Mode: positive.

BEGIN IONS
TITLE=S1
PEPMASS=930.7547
149.133 7
163.147 7 C12H19+
189.163 7 C14H21+
191.177 12
201.162 16 C15H21+
219.175 8 C15H23O+
297.255 16 C22H33+
421.343 8 C30H45O+
439.354 62 C30H47O2+
440.357 9
457.364 16 C30H49O3+
474.392 100 C30H52NO3+
475.393 21
477.332 46 C32H45O3+
END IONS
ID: Ion formula probably C60H100NO6+. Likely class: Glycerolipids. RT = 11.7 min

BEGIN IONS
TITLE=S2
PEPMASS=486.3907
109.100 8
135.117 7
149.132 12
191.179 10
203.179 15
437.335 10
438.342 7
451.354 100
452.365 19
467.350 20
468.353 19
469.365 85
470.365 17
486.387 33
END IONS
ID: Precursor loses NH3 to 469.365, H2O + NH3 to 451.354. Small ions: 135.117 C10H15+, 109.100 C8H13+. Ranked ion formulas (unconfirmed): C31H52NO3+ 0.43. RT = 11.8 min

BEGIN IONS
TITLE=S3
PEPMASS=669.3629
123.079 13 C8H11O+
173.095 12 C12H13O+
221.130 11 C17H17+
223.148 10 C17H19+
235.148 10 C18H19+
251.143 18 C18H19O+
263.142 27 C19H19O+
265.156 29 C19H21O+
275.140 9 C20H19O+
281.154 9
283.168 12 C19H23O2+
293.152 100 C20H21O2+
311.163 21 C20H23O3+
381.207 25 C24H29O4+
END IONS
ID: Ion formula probably C38H53O10+. RT = 11.8 min

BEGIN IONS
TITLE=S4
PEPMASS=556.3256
121.064 13 C8H9O+
149.058 20
151.111 15 C10H15O+
161.095 17 C11H13O+
189.091 17 C12H13O2+
215.105 22 C14H15O2+
265.159 21 C19H21O+
269.116 11 C17H17O3+
283.168 50 C19H23O2+
293.151 35 C20H21O2+
311.163 100 C20H23O3+
329.174 25 C20H25O4+
343.188 27 C21H27O4+
371.183 22 C22H27O5+
END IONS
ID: Ion formula probably C32H46NO7+. RT = 11.8 min

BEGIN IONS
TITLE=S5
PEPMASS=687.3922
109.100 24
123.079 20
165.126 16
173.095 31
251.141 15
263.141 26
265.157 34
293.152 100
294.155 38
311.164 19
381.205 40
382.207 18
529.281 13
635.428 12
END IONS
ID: Ion formula probably C38H56NO10+. What was isolated is the M+1 isotope of that ion. RT = 11.8 min

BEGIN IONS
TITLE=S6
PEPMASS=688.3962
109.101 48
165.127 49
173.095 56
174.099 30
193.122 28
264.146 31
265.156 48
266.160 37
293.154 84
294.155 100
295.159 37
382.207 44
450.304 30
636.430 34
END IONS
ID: Ion formula probably C38H56NO10+. What was isolated is the M+2 isotope of that ion. RT = 11.8 min

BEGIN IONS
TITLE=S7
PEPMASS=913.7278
109.101 7 C8H13+
191.178 13 C14H23+
203.177 18 C15H23+
205.195 18 C15H25+
215.179 7 C16H23+
217.192 10
235.167 10
381.314 33 C27H41O+
382.314 7
399.327 7
421.344 36 C30H45O+
439.354 100 C30H47O2+
440.358 17
457.366 36 C30H49O3+
END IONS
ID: Ion formula probably C60H97O6+. RT = 11.9 min

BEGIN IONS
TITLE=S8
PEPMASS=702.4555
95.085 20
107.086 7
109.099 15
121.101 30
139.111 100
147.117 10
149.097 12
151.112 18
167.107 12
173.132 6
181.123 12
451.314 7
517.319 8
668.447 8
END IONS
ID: Small ions: 173.132 C13H17+, 167.107 C10H15O2+, 151.112 C10H15O+, 147.117 C11H15+, 107.086 C8H11+, 95.085 C7H11+. RT = 11.9 min

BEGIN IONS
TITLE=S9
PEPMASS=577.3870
109.102 20
123.044 16 C7H7O2+
133.101 16
135.117 18 C10H15+
149.132 23
177.162 35 C13H21+
203.179 60 C15H23+
205.157 34 C14H21O+
249.182 20 C16H25O2+
409.345 100 C29H45O+
410.349 19
425.339 40 C29H45O2+
437.340 88 C30H45O2+
455.350 53 C30H47O3+
END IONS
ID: C37H53O5+; most likely C37H52O5 as [M+H]+. No structure assigned. RT = 11.9 min

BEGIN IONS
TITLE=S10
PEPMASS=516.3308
123.081 11
151.110 24
225.110 15 C12H17O4+
237.163 34 C18H21+
239.143 63 C17H19O+
243.122 27 C12H19O5+
255.173 14 C18H23O+
269.188 94 C19H25O+
279.175 15
297.183 100 C20H25O2+
298.192 14 C20H26O2+•
423.253 69 C27H35O4+ loss of C3H11NO2
465.301 15
481.356 21
END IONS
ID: Ion formula probably C30H46NO6+. RT = 11.9 min

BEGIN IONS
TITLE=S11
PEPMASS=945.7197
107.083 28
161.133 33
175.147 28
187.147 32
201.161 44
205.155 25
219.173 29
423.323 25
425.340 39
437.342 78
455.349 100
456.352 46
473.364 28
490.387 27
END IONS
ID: Unknown. RT = 12.0 min

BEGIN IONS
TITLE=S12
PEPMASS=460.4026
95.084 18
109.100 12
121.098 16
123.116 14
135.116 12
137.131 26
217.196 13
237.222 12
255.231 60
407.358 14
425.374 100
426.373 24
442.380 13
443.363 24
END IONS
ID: Small ions: 137.131 C10H17+, 135.116 C10H15+, 123.116 C9H15+, 109.100 C8H13+. RT = 12.1 min

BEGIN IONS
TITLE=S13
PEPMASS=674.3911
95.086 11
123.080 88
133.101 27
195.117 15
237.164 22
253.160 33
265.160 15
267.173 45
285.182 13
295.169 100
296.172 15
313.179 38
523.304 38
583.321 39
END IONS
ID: Small ions: 123.080 C8H11O+. RT = 12.1 min

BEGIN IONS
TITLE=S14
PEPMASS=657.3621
95.084 17
123.079 59
133.101 26
225.165 14
237.162 18 C18H21+
253.157 28 C18H21O+
265.156 16 C19H21O+
267.172 34 C19H23O+
277.157 14 C20H21O+
295.168 100 C20H23O2+
313.181 22
409.346 23 C29H45O+
427.357 23 C29H47O2+
583.331 15
END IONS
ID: Ion formula probably C37H53O10+. RT = 12.1 min

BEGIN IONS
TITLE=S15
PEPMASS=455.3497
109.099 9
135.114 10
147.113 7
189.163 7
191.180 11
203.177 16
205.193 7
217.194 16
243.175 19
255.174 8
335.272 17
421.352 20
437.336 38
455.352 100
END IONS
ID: Ion formula probably C30H47O3+. RT = 12.2 min

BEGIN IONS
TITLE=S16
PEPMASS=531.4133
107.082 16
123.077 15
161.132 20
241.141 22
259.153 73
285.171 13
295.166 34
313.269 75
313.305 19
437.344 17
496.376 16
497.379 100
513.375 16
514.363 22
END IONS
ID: Precursor loses H2O + NH3 to 496.376. RT = 12.2 min

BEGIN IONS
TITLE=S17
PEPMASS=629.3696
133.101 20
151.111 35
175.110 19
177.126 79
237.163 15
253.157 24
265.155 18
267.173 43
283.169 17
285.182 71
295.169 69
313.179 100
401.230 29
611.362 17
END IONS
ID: Small ions: 151.111 C10H15O+. Ranked ion formulas (unconfirmed): C33H59O7P2+ 0.46; C35H54N2O6P+ 0.08. RT = 12.3 min

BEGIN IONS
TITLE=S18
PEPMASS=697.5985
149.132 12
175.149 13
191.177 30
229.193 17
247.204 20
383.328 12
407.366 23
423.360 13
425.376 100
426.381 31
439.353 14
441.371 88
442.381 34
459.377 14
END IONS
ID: Not annotated. RT = 12.3 min

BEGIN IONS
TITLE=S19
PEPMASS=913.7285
109.100 8 C8H13+
181.122 7 C11H17O2+
191.179 10 C14H23+
205.194 34 C15H25+
219.209 14 C16H27+
221.153 9 C14H21O2+
235.169 7 C15H23O2+
239.163 8 C14H23O3+
261.184 7 C17H25O2+
421.345 10 C30H45O+
439.355 74 C30H47O2+
440.359 14
457.366 100 C30H49O3+
458.369 20
END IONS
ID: Ion formula probably C60H97O6+. RT = 12.4 min

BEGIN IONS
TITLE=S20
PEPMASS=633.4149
135.115 8 C10H15+
145.025 8
149.132 13
163.146 7 C12H19+
175.147 6 C13H19+
177.053 100 C10H9O3+
177.162 6
178.058 5
195.064 88 C10H11O4+
393.348 17 C29H45+
395.329 6 C28H43O+
403.335 8 C30H43+
421.344 38 C30H45O+
439.352 9
END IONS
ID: C40H57O6+; most likely C40H56O6 as [M+H]+. No structure assigned. RT = 12.4 min.
Structure candidates for C40H56O6 [M+H]+, most likely first: 3beta-E-feruloylbetulinic acid, C=C(C)C1CCC2(C(=O)O)CCC3(C)C(CCC4C5(C)CCC(OC(=O)C=Cc6ccc(O)c(OC)c6)C(C)(C)C5CCC43C)C12: 0.15 | other: 0.85

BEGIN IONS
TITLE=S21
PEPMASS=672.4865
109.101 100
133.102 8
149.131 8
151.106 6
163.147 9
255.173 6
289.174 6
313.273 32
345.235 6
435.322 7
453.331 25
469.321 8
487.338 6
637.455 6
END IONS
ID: Small ions: 163.147 C12H19+, 151.106 C5H15N2O3+, 109.101 C8H13+. RT = 12.5 min

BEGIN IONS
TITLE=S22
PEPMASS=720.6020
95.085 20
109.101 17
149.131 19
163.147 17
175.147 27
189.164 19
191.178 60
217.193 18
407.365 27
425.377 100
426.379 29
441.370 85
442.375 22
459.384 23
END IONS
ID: Small ions: 163.147 C12H19+, 109.101 C8H13+, 95.085 C7H11+. RT = 12.5 min

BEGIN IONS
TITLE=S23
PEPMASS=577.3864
123.042 12
135.115 10
149.131 9
163.146 9
177.163 9 C13H21+
189.164 10
203.179 38 C15H23+
205.156 37
249.185 14 C16H25O2+
391.334 12 C29H43+
409.344 100 C29H45O+
410.351 20 C29H46O+•
437.344 25
455.349 10 C30H47O3+
END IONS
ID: C37H53O5+; most likely C37H52O5 as [M+H]+. No structure assigned. RT = 12.6 min

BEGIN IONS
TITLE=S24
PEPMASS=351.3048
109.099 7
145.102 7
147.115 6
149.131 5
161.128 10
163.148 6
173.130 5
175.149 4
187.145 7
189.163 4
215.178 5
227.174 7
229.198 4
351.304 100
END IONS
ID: Small ions: 163.148 C12H19+. RT = 12.6 min

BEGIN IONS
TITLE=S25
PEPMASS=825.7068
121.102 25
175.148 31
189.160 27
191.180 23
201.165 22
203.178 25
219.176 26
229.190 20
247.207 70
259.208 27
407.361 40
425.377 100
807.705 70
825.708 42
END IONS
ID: Unknown. RT = 12.6 min

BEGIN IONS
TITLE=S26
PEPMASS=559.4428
109.098 12
123.115 16 C9H15+
133.099 11
135.116 10 C10H15+
159.117 10 C12H15+
161.139 9
191.179 64 C14H23+
192.185 9
203.179 32 C15H23+
217.195 19 C16H25+
313.177 13
313.274 40
524.407 100 C34H54NO3+ loss of H2O + NH3
525.406 23 C33H53N2O3+ loss of CH6O
END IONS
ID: Ion formula probably C34H59N2O4+. This scan alone may not settle the call. RT = 12.6 min

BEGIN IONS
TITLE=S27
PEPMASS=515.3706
121.099 19
149.131 23
159.116 18 C12H15+
161.130 37
175.147 23 C13H19+
189.163 18 C14H21+
201.164 20 C15H21+
203.178 24 C15H23+
215.178 34 C16H23+
399.289 29 C26H39O3+
437.339 38 C30H45O2+ loss of C2H6O3
438.351 35
481.363 45
515.369 100 C32H51O5+ precursor
END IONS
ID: Composition C32H51O5+; not identified further. Likely class: Prenol lipids. RT = 12.7 min

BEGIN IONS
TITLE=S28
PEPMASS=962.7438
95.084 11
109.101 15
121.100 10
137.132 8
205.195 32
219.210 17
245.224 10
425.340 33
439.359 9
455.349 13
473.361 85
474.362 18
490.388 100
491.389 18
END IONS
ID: Small ions: 137.132 C10H17+, 109.101 C8H13+, 95.084 C7H11+. RT = 12.7 min

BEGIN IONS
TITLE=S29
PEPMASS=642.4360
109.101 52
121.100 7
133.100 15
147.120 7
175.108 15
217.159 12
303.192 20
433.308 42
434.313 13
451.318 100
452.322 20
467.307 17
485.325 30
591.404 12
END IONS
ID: Small ions: 109.101 C8H13+. RT = 12.7 min

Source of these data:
Source: Euphorbia myrsinites
MS platform: Maxis II q-TOF
Study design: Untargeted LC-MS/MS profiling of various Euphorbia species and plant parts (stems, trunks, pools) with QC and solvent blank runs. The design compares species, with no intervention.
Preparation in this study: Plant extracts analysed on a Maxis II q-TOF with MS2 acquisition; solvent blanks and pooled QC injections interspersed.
Project: Various plant parts
